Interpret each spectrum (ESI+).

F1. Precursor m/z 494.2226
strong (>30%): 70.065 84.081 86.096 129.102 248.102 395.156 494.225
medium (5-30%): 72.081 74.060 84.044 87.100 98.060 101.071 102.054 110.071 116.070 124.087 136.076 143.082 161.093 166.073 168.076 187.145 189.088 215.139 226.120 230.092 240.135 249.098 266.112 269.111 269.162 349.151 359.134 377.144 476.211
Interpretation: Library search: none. Formula: undetermined. Fragments with one fitting formula: 168.076 C7H10N3O2+, 143.082 C6H11N2O2+, 136.076 C8H10NO+, 129.102 C6H13N2O+, 116.070 C5H10NO2+, 110.071 C5H8N3+, 102.054 C4H8NO2+, 101.071 C4H9N2O+, 98.060 C5H8NO+, 86.096 C5H12N+, 84.081 C5H10N+, 84.044 C4H6NO+, 74.060 C3H8NO+, 72.081 C4H10N+, 70.065 C4H8N+. Eluted at 2.4 min.

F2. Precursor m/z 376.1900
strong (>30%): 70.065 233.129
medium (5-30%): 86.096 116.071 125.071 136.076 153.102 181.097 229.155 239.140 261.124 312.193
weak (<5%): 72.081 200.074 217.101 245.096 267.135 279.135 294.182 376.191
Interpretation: Ion C16H30N3O5S+, likely [M+H]+ of C16H29N3O5S; structure open. Confidence 0.72. Eluted at 2.4 min.
Fragment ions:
70.065: C4H8N+
72.081: C4H10N+
86.096: C5H12N+
116.071: C5H10NO2+
125.071: C6H9N2O+
136.076: C8H10NO+
153.102: C8H13N2O+
181.097: C9H13N2O2+
229.155: C11H21N2O3+
233.129: C13H17N2O2+
239.140: C12H19N2O3+
261.124: C14H17N2O3+
312.193: C15H26N3O4+ loss of CH4OS
376.191: C16H30N3O5S+ precursor

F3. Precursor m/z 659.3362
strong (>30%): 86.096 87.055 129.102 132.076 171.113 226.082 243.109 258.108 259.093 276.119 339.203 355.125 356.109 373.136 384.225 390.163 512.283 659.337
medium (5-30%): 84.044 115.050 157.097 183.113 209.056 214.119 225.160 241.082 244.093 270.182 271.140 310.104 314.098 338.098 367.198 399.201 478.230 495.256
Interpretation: Ion C27H47N8O11+, likely [M+H]+ of C27H46N8O11; structure open. Confidence 0.87. Eluted at 2.4 min.
Structure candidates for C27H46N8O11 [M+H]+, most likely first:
CCC(C)C(N)C(=O)NCC(=O)NC(C(=O)NC(CC(N)=O)C(=O)NC(CCC(N)=O)C(=O)NC(CCC(=O)O)C(=O)O)C(C)C (in silico) (0.16)
not listed (0.84)
Fragment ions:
84.044: C4H6NO+
86.096: C5H12N+
87.055: C3H7N2O+
115.050: C4H7N2O2+
129.102: C6H13N2O+
132.076: C4H10N3O2+
157.097: C7H13N2O2+
171.113: C8H15N2O2+
183.113: C9H15N2O2+
209.056: C9H9N2O4+
214.119: C9H16N3O3+
225.160: C12H21N2O2+
226.082: C9H12N3O4+
241.082: C10H13N2O5+
243.109: C9H15N4O4+
244.093: C9H14N3O5+
258.108: C10H16N3O5+
270.182: C13H24N3O3+
367.198: C17H27N4O5+
373.136: C14H21N4O8+
399.201: C20H31O8+
659.337: C27H47N8O11+ precursor

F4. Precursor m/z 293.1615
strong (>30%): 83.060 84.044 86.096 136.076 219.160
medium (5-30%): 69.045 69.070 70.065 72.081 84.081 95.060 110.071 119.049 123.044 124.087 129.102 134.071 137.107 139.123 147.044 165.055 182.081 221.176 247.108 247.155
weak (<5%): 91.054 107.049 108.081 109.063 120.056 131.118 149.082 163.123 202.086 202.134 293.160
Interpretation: Composition C14H21N4O3+; not identified further. A better scan would help confirm this. Confidence 0.94. Eluted at 2.4 min.
Fragment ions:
69.045: C3H5N2+
69.070: C5H9+
70.065: C4H8N+
72.081: C4H10N+
83.060: C4H7N2+
84.044: C4H6NO+
84.081: C5H10N+
86.096: C5H12N+
95.060: C5H7N2+
110.071: C5H8N3+
119.049: C8H7O+
123.044: C7H7O2+
124.087: C6H10N3+
129.102: C6H13N2O+
134.071: C7H8N3+
136.076: C8H10NO+
137.107: C8H13N2+
139.123: C8H15N2+
147.044: C9H7O2+
165.055: C9H9O3+
182.081: C9H12NO3+
202.086: C12H12NO2+ loss of C2H9N3O
219.160: C12H19N4+ loss of C2H2O3
221.176: C12H21N4+ loss of C2O3
247.108: C13H15N2O3+ loss of CH6N2
247.155: C13H19N4O+ loss of CH2O2
293.160: C14H21N4O3+ precursor

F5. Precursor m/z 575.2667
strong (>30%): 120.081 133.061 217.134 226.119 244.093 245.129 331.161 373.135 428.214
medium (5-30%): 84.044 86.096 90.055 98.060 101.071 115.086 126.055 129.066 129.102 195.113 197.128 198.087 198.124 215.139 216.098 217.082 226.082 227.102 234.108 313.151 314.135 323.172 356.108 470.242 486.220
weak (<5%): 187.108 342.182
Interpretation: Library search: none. Formula: undetermined. Fragments with one fitting formula: 129.102 C6H13N2O+, 129.066 C5H9N2O2+, 126.055 C6H8NO2+, 120.081 C8H10N+, 115.086 C5H11N2O+, 101.071 C4H9N2O+, 98.060 C5H8NO+, 90.055 C3H8NO2+, 86.096 C5H12N+, 84.044 C4H6NO+. Eluted at 2.4 min.

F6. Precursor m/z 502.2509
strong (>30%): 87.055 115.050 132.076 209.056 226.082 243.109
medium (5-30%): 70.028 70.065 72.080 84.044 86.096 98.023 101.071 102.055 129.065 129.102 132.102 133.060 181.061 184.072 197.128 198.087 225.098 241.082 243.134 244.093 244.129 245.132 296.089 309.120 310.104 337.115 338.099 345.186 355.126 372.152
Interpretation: Ion C21H36N5O9+, likely [M+H]+ of C21H35N5O9; structure open. A better scan would help confirm this. Confidence 0.73. Eluted at 2.4 min.
Fragment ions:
70.028: C3H4NO+
70.065: C4H8N+
72.080: C4H10N+
84.044: C4H6NO+
86.096: C5H12N+
87.055: C3H7N2O+
98.023: C4H4NO2+
101.071: C4H9N2O+
102.055: C4H8NO2+
115.050: C4H7N2O2+
129.065: C5H9N2O2+
129.102: C6H13N2O+
132.076: C4H10N3O2+
132.102: C6H14NO2+
133.060: C4H9N2O3+
181.061: C8H9N2O3+
184.072: C7H10N3O3+
197.128: C10H17N2O2+
198.087: C8H12N3O3+
209.056: C9H9N2O4+
226.082: C9H12N3O4+
241.082: C10H13N2O5+
243.109: C9H15N4O4+
243.134: C11H19N2O4+
244.093: C9H14N3O5+
244.129: C10H18N3O4+
296.089: C12H14N3O6+
309.120: C13H17N4O5+
338.099: C16H18O8+•
345.186: C12H29N2O9+

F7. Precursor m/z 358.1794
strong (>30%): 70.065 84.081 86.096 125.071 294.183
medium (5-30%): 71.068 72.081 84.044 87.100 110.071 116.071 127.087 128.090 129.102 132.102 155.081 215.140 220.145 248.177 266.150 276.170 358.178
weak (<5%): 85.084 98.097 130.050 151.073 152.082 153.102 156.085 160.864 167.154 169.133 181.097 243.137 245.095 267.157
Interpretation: Ion formula probably C16H28N3O4S+. Another ion of the same compound would help confirm this. Confidence 0.72. Eluted at 2.4 min.
Fragment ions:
70.065: C4H8N+
72.081: C4H10N+
84.044: C4H6NO+
84.081: C5H10N+
86.096: C5H12N+
110.071: C5H8N3+
116.071: C5H10NO2+
125.071: C6H9N2O+
127.087: C6H11N2O+
129.102: C6H13N2O+
132.102: C6H14NO2+
153.102: C8H13N2O+
155.081: C7H11N2O2+
181.097: C9H13N2O2+
215.140: C10H19N2O3+
266.150: C13H20N3O3+ loss of C3H8OS
276.170: C15H22N3O2+ loss of CH6O2S
358.178: C16H28N3O4S+ precursor

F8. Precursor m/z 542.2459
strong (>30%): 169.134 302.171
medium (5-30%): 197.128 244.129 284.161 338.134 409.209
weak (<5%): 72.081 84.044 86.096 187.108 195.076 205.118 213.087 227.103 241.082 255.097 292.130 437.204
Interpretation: Ion C23H36N5O10+, likely [M+H]+ of C23H35N5O10; structure open. Likely class: Polypeptides. Confidence 0.87. Eluted at 2.4 min.
Structure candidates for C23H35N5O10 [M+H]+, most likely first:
CC(C)C(NC(=O)C1CCCN1C(=O)C(CCC(=O)O)NC(=O)C1CCC(=O)N1)C(=O)NC(CO)C(=O)O (in silico) (0.10)
not listed (0.90)
Fragment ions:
84.044: C4H6NO+
169.134: C9H17N2O+
197.128: C10H17N2O2+
227.103: C10H15N2O4+
244.129: C10H18N3O4+
284.161: C13H22N3O4+
302.171: C13H24N3O5+
338.134: C15H20N3O6+
409.209: C19H29N4O6+

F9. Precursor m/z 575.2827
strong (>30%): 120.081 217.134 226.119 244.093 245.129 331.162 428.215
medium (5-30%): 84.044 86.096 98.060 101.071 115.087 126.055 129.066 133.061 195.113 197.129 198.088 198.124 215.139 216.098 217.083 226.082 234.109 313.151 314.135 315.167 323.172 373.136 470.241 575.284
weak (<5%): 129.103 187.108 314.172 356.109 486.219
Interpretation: [M+H]+ of C27H38N6O8; a weak lead is NC(=O)CCC(NC(=O)C1CCCN1C(=O)C1CCCN1C(=O)C(N)Cc1ccccc1)C(=O)NC(CO)C(=O)O or something close to it. Likely class: Polypeptides. A better scan would help confirm this. Confidence 0.69. Eluted at 2.4 min.
Structure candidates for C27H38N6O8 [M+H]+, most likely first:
NC(=O)CCC(NC(=O)C1CCCN1C(=O)C1CCCN1C(=O)C(N)Cc1ccccc1)C(=O)NC(CO)C(=O)O (0.69)
not listed (0.31)
Fragment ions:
84.044: C4H6NO+
86.096: C5H12N+
98.060: C5H8NO+
101.071: C4H9N2O+
115.087: C5H11N2O+
120.081: C8H10N+
126.055: C6H8NO2+
129.066: C5H9N2O2+
133.061: C4H9N2O3+
187.108: C8H15N2O3+
195.113: C10H15N2O2+
197.129: C10H17N2O2+
198.088: C8H12N3O3+
198.124: C9H16N3O2+
215.139: C10H19N2O3+
216.098: C8H14N3O4+
217.134: C13H17N2O+
226.082: C9H12N3O4+
226.119: C10H16N3O3+
234.109: C8H16N3O5+
244.093: C9H14N3O5+
245.129: C14H17N2O2+
313.151: C13H21N4O5+
314.135: C13H20N3O6+
323.172: C15H23N4O4+
331.162: C13H23N4O6+
356.109: C14H18N3O8+
373.136: C14H21N4O8+
428.215: C18H30N5O7+
575.284: C27H39N6O8+ precursor

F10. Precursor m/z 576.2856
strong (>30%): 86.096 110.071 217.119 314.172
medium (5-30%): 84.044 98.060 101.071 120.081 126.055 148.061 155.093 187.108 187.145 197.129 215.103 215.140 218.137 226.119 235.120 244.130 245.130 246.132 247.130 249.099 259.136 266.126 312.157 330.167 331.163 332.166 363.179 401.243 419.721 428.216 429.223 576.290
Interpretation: [M+H]+ of C27H38N6O8; a weak lead is NC(=O)CCC(NC(=O)C1CCCN1C(=O)C1CCCN1C(=O)C(N)Cc1ccccc1)C(=O)NC(CO)C(=O)O or something close to it. What was isolated is the M+1 isotope of that ion. Confidence 0.67. Eluted at 2.5 min.

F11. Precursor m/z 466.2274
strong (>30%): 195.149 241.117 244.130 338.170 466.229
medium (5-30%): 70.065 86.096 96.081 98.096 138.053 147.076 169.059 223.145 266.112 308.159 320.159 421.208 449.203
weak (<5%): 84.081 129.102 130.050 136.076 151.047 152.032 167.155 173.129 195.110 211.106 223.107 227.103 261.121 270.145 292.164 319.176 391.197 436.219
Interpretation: Ion C19H33N5NaO7+, likely [M+Na]+ of C19H33N5O7; structure open. A better scan would help confirm this. Confidence 0.91. Eluted at 2.5 min.
Fragment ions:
70.065: C4H8N+
86.096: C5H12N+
96.081: C6H10N+
98.096: C6H12N+
130.050: C5H8NO3+
138.053: C5H9NNaO2+
147.076: C5H11N2O3+
167.155: C10H19N2+
169.059: C5H10N2NaO3+
195.110: C8H16N2NaO2+
195.149: C11H19N2O+
223.107: C11H15N2O3+
391.197: C19H27N4O5+ loss of H6NNaO2
466.229: C19H33N5NaO7+ precursor

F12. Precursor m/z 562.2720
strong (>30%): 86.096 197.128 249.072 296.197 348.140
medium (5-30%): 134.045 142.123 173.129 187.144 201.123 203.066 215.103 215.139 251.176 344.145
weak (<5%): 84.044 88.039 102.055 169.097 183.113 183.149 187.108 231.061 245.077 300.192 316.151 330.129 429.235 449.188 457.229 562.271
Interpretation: Ion C23H40N5O11+, likely [M+H]+ of C23H39N5O11; structure open. A better scan would help confirm this. Confidence 0.89. Eluted at 2.5 min.
Fragment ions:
86.096: C5H12N+
134.045: C4H8NO4+
142.123: C8H16NO+
173.129: C8H17N2O2+
187.108: C8H15N2O3+
187.144: C9H19N2O2+
197.128: C10H17N2O2+
201.123: C9H17N2O3+
203.066: C7H11N2O5+
215.103: C9H15N2O4+
215.139: C10H19N2O3+
245.077: C9H13N2O6+
249.072: C8H13N2O7+
251.176: C14H23N2O2+
296.197: C15H26N3O3+
344.145: C14H22N3O7+
348.140: C13H22N3O8+
449.188: C17H29N4O10+
562.271: C23H40N5O11+ precursor

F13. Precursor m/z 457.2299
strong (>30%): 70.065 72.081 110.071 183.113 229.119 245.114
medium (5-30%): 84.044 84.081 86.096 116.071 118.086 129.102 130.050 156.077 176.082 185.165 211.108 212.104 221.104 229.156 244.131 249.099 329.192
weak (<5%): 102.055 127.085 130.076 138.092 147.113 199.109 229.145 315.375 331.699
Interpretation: Ion formula probably C20H33N4O8+. Confidence 0.61. Eluted at 2.5 min.
Fragment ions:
70.065: C4H8N+
72.081: C4H10N+
84.044: C4H6NO+
84.081: C5H10N+
86.096: C5H12N+
102.055: C4H8NO2+
110.071: C5H8N3+
116.071: C5H10NO2+
118.086: C5H12NO2+
129.102: C6H13N2O+
130.050: C5H8NO3+
147.113: C6H15N2O2+
156.077: C6H10N3O2+
176.082: C9H10N3O+
183.113: C9H15N2O2+
185.165: C10H21N2O+
211.108: C10H15N2O3+
221.104: C10H13N4O2+
229.119: C10H17N2O4+
229.145: C13H17N4+
245.114: C10H17N2O5+
249.099: C11H13N4O3+
329.192: C12H29N2O8+

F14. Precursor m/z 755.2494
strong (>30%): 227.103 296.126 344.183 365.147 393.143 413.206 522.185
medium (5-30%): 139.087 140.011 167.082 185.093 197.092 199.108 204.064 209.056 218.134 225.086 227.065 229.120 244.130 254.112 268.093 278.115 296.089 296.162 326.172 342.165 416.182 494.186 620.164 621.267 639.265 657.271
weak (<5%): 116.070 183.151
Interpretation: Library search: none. Formula: undetermined. Neutral losses: H3PO4 to 657.271. Fragments with one fitting formula: 167.082 C8H11N2O2+, 139.087 C7H11N2O+. Eluted at 2.5 min.

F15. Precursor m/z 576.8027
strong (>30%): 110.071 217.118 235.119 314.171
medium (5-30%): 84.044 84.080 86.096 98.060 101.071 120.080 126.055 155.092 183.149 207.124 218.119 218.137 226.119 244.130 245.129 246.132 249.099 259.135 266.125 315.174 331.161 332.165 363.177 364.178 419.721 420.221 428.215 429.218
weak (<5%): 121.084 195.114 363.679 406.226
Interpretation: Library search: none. Formula: undetermined. Fragments with one fitting formula: 155.092 C6H11N4O+, 120.080 C8H10N+, 110.071 C5H8N3+, 101.071 C4H9N2O+, 86.096 C5H12N+, 84.080 C5H10N+, 84.044 C4H6NO+. Eluted at 2.5 min.

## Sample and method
Sample origin: Escherichia coli
Acquired on: Orbitrap ID-X
Preparation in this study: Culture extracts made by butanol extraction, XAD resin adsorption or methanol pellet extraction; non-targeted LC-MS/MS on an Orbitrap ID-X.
Sample: method: Orbitrap ID-X LC-MS/MS; medium: LB; extract: methanol pellet extraction
Dataset: Non-targeted LC-MS/MS of culture extract of heterologous lasso peptide production strains
Accession: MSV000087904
